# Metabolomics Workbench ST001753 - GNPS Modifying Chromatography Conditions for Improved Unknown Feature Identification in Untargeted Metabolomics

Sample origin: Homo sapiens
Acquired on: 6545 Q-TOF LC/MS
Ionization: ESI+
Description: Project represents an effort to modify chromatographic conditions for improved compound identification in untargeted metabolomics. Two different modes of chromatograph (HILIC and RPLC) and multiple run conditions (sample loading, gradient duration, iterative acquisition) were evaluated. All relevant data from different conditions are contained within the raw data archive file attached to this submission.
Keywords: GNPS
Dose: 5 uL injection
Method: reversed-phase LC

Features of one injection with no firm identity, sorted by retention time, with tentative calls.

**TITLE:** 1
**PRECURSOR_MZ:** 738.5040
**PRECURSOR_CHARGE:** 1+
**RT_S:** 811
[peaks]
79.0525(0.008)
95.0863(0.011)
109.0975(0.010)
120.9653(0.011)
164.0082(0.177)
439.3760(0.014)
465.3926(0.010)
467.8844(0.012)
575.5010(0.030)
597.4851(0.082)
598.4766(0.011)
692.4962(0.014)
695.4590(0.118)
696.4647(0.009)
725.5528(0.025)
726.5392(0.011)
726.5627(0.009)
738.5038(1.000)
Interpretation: C39H74NNaO8P+; most likely C39H74NO8P as [M+Na]+. No structure assigned. Class: Glycerophospholipids.
Fragment ions: 738.5038 = C39H74NNaO8P+ precursor; 695.4590 = C37H69NaO8P+ (loss of C2H5N); 692.4962 = C38H72NNaO6P+ (loss of CH2O2); 465.3926 = C29H53O4+; 164.0082 = C2H8NNaO4P+

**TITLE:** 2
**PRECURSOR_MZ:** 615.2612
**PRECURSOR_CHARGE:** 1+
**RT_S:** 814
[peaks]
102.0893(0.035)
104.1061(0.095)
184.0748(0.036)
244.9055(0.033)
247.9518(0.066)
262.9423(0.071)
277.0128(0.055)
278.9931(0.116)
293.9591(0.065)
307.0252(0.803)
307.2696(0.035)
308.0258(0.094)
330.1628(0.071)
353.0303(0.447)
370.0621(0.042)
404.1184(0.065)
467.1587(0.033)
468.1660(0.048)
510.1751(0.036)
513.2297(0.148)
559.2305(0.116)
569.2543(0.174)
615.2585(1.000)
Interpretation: Losses from the precursor: CH2O2 to 569.2543. Low-mass fragments fit 104.1061 C5H14NO+.

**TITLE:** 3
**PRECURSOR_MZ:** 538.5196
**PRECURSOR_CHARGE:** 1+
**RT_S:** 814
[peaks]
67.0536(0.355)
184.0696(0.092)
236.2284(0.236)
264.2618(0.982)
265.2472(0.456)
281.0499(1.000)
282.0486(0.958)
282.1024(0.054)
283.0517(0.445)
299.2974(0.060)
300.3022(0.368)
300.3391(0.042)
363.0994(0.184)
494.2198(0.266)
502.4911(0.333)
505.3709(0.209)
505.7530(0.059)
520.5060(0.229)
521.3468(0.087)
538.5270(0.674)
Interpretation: Losses from the precursor: H2O to 520.5060. Low-mass fragments fit 67.0536 C5H7+.

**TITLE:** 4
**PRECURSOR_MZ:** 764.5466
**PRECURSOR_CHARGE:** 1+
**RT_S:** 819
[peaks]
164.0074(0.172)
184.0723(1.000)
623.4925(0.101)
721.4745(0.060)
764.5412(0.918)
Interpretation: Probably PS 34:0, C40H78NO10P, as [M+H]+.
Fragment ions: 764.5412 = C40H79NO10P+ precursor; 184.0723 = C5H15NO4P+

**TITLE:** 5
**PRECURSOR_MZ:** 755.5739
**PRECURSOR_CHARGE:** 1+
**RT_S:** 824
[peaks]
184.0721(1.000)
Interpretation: Probably SM 37:4;O3, C42H79N2O7P, as [M+H]+.
Fragment ions: 184.0721 = C5H15NO4P+

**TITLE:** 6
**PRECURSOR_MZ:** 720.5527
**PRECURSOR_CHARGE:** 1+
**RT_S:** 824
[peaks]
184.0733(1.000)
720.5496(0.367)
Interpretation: C39H79NO8P+; most likely C39H78NO8P as [M+H]+. No structure assigned. Class: Glycerophospholipids.

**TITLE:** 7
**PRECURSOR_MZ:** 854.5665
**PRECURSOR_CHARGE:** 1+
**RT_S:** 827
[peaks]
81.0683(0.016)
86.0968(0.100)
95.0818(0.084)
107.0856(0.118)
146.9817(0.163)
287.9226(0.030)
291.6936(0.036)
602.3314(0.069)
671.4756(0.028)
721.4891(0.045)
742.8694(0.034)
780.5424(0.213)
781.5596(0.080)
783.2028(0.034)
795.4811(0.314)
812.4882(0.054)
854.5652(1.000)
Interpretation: Best ion formula, uncertain: C48H82NNaO8P+.

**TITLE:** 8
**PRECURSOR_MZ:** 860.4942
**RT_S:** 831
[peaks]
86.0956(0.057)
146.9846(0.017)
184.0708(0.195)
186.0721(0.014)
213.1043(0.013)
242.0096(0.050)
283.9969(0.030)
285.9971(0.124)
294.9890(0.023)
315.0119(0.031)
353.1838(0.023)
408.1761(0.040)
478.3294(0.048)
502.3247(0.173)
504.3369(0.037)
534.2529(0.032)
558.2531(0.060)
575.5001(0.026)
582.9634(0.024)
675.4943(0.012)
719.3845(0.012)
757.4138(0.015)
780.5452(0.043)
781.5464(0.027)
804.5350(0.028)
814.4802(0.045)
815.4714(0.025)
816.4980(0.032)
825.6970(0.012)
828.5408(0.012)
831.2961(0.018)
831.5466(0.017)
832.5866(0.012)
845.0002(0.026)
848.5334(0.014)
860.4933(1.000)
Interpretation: Losses from the precursor: CO2 to 816.4980, CH3NO to 815.4714, CH2O2 to 814.4802. Low-mass fragments fit 86.0956 C5H12N+.

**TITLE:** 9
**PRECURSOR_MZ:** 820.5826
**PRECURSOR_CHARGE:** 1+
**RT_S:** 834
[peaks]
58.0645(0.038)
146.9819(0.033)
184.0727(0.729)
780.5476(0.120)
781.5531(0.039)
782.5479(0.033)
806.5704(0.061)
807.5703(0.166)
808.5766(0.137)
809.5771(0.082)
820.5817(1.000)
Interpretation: C47H83NO8P+; most likely C47H82NO8P as [M+H]+. No structure assigned.
Fragment ions: 820.5817 = C47H83NO8P+ precursor; 807.5703 = C46H82NO8P+•; 806.5704 = C46H81NO8P+ (loss of CH2); 780.5476 = C44H79NO8P+ (loss of C3H4); 184.0727 = C5H15NO4P+; 58.0645 = C3H8N+

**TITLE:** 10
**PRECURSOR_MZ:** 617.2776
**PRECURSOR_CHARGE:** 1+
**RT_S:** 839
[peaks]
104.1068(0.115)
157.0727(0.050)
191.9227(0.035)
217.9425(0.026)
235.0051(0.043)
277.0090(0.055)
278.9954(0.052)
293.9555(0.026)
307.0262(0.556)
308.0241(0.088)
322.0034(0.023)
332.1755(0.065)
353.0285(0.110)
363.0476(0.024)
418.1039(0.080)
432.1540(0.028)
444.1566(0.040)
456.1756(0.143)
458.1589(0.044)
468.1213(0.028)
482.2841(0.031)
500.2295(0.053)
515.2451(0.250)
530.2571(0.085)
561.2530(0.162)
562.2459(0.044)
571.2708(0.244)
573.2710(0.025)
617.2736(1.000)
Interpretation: Losses from the precursor: CH2O2 to 571.2708. Low-mass fragments fit 104.1068 C5H14NO+.

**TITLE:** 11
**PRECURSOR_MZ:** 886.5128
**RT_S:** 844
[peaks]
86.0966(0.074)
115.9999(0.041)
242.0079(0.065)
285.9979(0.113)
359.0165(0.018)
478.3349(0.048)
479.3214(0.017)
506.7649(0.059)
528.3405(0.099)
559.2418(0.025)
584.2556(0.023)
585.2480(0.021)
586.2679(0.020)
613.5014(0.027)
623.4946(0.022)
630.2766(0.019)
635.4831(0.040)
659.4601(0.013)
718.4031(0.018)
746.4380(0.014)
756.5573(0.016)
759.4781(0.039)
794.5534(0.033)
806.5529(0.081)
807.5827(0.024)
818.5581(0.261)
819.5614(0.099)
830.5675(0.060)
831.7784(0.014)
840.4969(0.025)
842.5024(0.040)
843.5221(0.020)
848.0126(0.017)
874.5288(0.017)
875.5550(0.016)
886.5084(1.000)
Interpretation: Losses from the precursor: SO3 to 806.5529. Low-mass fragments fit 86.0966 C5H12N+.

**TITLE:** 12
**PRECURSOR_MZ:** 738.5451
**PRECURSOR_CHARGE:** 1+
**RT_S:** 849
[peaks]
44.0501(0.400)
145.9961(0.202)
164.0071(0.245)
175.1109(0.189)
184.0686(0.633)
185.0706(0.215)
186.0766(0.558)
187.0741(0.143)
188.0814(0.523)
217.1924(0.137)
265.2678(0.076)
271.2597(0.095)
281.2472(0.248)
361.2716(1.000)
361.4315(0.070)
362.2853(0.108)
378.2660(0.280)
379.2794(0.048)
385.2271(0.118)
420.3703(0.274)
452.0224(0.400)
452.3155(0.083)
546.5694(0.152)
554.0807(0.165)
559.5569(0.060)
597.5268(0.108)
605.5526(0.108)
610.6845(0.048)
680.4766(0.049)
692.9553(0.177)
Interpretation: Best ion formula, uncertain: C42H77NO7P+. Class: Glycerophospholipids.
Fragment ions: 379.2794 = C23H39O4+; 361.2716 = C23H37O3+; 281.2472 = C18H33O2+; 271.2597 = C17H35O2+; 217.1924 = C16H25+; 187.0741 = C12H11O2+; 175.1109 = C12H15O+; 44.0501 = C2H6N+

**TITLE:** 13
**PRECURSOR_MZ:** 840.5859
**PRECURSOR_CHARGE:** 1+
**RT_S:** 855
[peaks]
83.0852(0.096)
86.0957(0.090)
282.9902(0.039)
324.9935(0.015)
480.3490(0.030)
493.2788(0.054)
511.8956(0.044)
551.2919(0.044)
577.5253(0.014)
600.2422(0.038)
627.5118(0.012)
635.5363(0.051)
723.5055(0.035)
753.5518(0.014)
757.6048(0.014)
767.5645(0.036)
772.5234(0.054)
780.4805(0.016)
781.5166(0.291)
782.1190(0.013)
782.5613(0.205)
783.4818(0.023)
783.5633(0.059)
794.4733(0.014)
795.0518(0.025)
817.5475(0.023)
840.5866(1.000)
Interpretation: Best ion formula, uncertain: C48H84NNaO7P+. Another ion of the same compound would help confirm this.
Fragment ions: 840.5866 = C48H84NNaO7P+ precursor; 782.5613 = C48H79O6P+•; 493.2788 = C29H43NaO3P+; 86.0957 = C5H12N+; 83.0852 = C6H11+

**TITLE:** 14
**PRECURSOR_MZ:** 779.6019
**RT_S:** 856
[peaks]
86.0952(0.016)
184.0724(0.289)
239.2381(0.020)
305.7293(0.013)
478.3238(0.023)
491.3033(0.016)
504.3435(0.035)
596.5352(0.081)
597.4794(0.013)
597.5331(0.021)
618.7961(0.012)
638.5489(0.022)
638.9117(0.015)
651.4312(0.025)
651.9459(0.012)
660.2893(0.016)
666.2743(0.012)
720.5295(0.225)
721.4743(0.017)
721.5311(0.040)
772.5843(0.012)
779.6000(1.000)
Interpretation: Best ion formula, uncertain: C43H85N2NaO6P+. Class: Sphingolipids.
Fragment ions: 779.6000 = C43H85N2NaO6P+ precursor; 720.5295 = C40H76NNaO6P+ (loss of C3H9N); 504.3435 = C26H51NO6P+; 86.0952 = C5H12N+

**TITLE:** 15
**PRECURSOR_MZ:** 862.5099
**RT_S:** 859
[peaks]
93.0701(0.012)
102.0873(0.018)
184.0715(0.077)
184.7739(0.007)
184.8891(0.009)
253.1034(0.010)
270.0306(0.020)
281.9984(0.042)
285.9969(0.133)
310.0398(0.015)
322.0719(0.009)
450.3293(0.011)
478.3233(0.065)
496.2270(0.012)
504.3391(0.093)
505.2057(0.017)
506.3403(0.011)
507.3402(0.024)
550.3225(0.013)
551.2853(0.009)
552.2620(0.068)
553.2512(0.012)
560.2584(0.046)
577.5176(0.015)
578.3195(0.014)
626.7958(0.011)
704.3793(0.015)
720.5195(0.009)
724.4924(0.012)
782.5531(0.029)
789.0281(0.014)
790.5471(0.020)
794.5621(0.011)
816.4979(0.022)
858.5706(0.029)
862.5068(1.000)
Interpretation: Losses from the precursor: CH2O2 to 816.4979. Low-mass fragments fit 93.0701 C7H9+.

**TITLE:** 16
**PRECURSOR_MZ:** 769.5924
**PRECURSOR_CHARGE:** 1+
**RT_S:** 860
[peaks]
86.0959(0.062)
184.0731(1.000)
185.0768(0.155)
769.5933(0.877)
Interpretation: Probably PC O-36:4, C44H82NO7P, as [M+H]+. What was isolated is the M+1 isotope of that ion.
